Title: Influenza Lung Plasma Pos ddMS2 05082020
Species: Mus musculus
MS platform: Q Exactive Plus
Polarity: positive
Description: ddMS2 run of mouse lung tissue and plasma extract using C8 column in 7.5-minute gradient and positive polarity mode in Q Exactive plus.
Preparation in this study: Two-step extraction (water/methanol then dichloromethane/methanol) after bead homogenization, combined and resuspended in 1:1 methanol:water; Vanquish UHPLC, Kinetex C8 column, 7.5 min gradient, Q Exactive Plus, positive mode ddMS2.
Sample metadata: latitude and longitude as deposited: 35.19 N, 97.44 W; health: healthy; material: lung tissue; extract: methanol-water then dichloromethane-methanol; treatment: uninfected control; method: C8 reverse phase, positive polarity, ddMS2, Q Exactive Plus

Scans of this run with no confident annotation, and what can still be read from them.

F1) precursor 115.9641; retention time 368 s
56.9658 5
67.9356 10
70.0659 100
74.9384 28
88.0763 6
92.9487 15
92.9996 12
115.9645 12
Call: Probably not a sample metabolite as such: nickel adduct ion, NiC2H4NO+. A better scan would help confirm this.

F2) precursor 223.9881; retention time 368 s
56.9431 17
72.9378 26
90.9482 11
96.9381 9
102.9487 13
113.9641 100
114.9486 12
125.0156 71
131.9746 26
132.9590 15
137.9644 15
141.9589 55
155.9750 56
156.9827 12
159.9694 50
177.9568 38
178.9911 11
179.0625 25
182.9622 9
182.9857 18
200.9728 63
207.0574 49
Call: Likely inorganic or metal-containing ion. A better scan would help confirm this.

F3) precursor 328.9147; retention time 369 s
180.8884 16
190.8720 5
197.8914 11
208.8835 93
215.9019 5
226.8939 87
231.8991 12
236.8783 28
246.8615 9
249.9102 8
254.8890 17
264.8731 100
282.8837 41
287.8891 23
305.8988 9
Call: Likely inorganic or metal-containing ion.
